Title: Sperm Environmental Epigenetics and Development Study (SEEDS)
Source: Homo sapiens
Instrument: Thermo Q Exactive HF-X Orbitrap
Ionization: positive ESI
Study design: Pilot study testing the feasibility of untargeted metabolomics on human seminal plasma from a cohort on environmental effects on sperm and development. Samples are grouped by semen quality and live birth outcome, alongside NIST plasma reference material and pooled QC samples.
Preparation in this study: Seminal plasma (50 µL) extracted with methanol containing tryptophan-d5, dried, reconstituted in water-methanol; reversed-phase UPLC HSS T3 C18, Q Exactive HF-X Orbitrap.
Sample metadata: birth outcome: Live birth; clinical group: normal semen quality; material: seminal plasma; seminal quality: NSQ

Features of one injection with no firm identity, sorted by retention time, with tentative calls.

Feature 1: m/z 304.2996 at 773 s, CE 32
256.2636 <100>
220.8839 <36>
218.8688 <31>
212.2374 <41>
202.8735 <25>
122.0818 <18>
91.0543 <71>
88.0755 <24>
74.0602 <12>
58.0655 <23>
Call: Small ions: 91.0543 C7H7+, 88.0755 C4H10NO+, 74.0602 C3H8NO+, 58.0655 C3H8N+. Commonly read as 91.0543 (benzyl or tropylium), though other structures fit. The spectrum may be mixed.

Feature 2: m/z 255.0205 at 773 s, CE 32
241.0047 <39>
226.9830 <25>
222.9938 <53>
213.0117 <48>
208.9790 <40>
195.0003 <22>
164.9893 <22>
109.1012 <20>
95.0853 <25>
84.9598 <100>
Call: Reads as calcium adduct ion (CaC6H15O6S+). The spectrum may be mixed.

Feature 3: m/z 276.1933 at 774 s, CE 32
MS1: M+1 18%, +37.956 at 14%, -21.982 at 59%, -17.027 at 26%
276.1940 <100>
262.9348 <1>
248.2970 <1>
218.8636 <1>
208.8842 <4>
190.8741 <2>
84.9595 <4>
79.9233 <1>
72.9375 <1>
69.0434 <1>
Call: Likely inorganic or metal-containing ion.

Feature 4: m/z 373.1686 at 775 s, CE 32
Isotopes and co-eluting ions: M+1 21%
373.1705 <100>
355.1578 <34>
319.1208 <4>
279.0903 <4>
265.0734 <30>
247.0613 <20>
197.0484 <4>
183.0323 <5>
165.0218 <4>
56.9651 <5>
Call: Reads as calcium adduct ion (CaC17H32NO3Cl+).

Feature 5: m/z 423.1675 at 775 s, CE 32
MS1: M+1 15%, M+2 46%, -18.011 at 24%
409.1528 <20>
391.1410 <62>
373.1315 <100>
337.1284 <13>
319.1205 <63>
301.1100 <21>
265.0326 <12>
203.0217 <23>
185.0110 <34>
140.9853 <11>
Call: Likely metal adduct ion.

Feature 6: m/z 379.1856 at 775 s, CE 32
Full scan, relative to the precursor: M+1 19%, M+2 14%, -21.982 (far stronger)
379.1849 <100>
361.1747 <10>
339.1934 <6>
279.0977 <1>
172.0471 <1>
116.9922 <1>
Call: Mass differences fit H2O to 361.1747. Tentative formulas, best first: C15H33NaO7P+ 0.58. The first would be C15H33O7P as [M+Na]+.

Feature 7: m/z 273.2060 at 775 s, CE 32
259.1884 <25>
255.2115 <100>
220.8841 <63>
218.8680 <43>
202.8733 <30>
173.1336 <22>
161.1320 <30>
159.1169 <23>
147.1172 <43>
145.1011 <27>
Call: Assigned ions: 161.1320 C12H17+, 147.1172 C11H15+. Likely formula C15H28O4 ([M+H]+, ion C15H29O4+). The spectrum may be mixed.

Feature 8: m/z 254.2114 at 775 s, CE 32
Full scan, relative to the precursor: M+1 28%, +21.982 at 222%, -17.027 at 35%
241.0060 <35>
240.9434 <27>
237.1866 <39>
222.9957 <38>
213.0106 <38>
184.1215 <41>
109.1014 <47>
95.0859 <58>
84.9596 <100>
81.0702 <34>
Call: Fragment formulas: 109.1014 C8H13+, 95.0859 C7H11+, 81.0702 C6H9+. Ion formula probably C15H28NO2+.

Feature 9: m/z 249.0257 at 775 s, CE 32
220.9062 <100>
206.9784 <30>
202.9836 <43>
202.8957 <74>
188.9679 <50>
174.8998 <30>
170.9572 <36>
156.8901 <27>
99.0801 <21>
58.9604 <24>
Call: Likely inorganic or metal-containing ion. The spectrum may be mixed.

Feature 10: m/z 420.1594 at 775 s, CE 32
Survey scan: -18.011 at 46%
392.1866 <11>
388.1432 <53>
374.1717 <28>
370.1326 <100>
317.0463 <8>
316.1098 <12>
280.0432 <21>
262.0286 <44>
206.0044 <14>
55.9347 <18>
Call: Reads as iron adduct ion (FeC18H35NO4Cl+).

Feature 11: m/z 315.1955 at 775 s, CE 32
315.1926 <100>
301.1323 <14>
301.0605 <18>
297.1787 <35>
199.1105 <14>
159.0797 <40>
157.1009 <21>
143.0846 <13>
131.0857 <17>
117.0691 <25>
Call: Small ions: 157.1009 C12H13+, 131.0857 C10H11+. The spectrum may be mixed.

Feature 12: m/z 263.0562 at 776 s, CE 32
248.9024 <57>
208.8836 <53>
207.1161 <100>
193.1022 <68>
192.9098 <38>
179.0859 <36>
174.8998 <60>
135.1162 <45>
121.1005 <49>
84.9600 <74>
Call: Likely inorganic or metal-containing ion. A better scan would help confirm this. The spectrum may be mixed.

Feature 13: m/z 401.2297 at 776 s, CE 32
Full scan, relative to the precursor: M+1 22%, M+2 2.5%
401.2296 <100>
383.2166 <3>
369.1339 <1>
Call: Ion formula probably C22H34NaO5+. A better scan would help confirm this.

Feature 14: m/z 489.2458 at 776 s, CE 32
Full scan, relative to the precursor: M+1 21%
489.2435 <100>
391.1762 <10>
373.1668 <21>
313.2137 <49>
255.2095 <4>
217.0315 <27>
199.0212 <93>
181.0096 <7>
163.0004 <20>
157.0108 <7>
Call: Mass differences fit C6H8O6 to 313.2137. Peaks explained: 313.2137 C19H30NaO2+, 217.0315 C6H10NaO7+, 199.0212 C6H8NaO6+. [M+Na]+ of C25H38O8; probably Androsterone glucuronide, CC12CCC3C(CCC4CC(OC5OC(C(=O)O)C(O)C(O)C5O)CCC43C)C1CCC2=O or a near isomer. Likely class: Steroids and steroid derivatives.
Candidates for C25H38O8 [M+Na]+, with the chance of each: Androsterone glucuronide, CC12CCC3C(CCC4CC(OC5OC(C(=O)O)C(O)C(O)C5O)CCC43C)C1CCC2=O, p=0.87; 5alpha-dihydrotestosterone 17-O-(beta-glucuronate), CC12CCC(=O)CC1CCC1C2CCC2(C)C(OC3OC(C(=O)O)C(O)C(O)C3O)CCC12, p=0.05; not listed, p=0.08

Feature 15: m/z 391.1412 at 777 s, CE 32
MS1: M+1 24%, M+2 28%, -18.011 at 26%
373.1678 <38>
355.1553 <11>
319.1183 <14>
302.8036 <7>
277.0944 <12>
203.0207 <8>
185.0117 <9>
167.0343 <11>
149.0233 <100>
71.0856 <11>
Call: Small ions: 71.0856 C5H11+.

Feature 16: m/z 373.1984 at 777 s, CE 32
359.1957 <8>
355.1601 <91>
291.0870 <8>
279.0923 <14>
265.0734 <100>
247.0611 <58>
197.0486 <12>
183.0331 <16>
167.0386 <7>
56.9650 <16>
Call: Ion formula probably C20H30NaO5+. Another ion of the same compound would help confirm this. The spectrum may be mixed.

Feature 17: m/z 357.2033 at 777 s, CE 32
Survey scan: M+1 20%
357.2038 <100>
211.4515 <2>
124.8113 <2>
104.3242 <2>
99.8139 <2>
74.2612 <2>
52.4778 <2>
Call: Ion formula probably C20H30NaO4+. A better scan would help confirm this.

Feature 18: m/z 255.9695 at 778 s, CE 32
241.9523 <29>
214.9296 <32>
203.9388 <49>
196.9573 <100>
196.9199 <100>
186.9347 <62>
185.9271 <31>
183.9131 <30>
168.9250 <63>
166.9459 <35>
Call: Likely inorganic or metal-containing ion. The spectrum may be mixed.

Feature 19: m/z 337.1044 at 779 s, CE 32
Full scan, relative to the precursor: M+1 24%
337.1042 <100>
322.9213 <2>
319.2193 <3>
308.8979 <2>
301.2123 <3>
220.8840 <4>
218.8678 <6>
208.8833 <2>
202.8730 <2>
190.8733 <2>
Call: Ion formula C18H18NaO5+; adduct and structure open. Another ion of the same compound would help confirm this.

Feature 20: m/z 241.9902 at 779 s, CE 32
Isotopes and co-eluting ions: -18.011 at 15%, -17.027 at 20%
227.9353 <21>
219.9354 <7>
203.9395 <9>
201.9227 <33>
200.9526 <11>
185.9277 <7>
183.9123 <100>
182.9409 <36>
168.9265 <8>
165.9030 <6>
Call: Likely inorganic or metal-containing ion.

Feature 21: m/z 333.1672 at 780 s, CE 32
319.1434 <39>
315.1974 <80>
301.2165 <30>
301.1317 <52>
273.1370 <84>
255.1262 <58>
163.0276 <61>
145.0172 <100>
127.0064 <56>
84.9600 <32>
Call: No confident match or formula. The spectrum may be mixed.

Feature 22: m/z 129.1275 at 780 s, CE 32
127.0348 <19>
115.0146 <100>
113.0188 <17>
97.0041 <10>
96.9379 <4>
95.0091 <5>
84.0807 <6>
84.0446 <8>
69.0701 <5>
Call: Likely formula C8H16O ([M+H]+, ion C8H17O+). Some main peaks are unassigned, so the spectrum may be mixed. The spectrum may be mixed.

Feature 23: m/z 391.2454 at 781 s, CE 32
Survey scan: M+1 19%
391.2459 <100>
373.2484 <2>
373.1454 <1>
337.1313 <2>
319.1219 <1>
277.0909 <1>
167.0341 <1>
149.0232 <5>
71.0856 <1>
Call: Ion formula C21H36NaO5+; adduct and structure open. A better scan would help confirm this.

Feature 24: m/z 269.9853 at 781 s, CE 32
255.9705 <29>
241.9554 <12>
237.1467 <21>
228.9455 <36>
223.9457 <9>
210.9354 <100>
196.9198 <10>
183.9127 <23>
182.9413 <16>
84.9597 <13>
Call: Likely inorganic or metal-containing ion.

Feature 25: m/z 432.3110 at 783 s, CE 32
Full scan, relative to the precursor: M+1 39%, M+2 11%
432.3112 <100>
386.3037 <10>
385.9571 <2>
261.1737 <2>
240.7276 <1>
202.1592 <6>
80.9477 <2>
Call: Ion formula C26H42NO4+; adduct and structure open. A better scan would help confirm this.

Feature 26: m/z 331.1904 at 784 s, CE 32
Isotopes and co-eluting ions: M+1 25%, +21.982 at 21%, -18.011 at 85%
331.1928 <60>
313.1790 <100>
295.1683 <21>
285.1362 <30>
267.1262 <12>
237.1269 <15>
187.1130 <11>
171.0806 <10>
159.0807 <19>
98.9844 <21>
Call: Mass differences fit H2O to 313.1790, 2 H2O to 295.1683. Tentative formulas, best first: C20H27O4+ 0.94. The first would be C20H26O4 as [M+H]+. If C20H27O4+: fragments: 313.1790 C20H25O3+, 159.0807 C11H11O+.

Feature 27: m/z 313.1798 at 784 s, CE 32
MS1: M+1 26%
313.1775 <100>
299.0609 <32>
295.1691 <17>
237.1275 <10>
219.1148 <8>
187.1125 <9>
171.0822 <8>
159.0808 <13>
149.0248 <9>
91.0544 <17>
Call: Mass differences fit H2O to 295.1691. Small ions: 91.0544 C7H7+. Commonly read as 91.0544 (benzyl or tropylium), though other structures fit.

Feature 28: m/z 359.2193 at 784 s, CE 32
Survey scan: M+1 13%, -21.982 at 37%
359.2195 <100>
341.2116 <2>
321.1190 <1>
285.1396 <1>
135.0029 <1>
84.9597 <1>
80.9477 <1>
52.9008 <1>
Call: Ion formula C20H32NaO4+; adduct and structure open. A better scan would help confirm this.

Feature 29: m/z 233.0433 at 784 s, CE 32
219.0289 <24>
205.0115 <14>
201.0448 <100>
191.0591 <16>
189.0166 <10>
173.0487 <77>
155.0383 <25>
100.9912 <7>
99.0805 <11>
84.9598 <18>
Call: Unknown. The spectrum may be mixed.

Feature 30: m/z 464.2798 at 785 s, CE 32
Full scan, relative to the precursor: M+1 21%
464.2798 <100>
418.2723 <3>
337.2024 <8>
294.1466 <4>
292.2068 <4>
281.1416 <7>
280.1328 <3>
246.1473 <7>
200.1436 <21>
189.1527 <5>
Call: Likely formula C29H37NO4 ([M+H]+, ion C29H38NO4+).
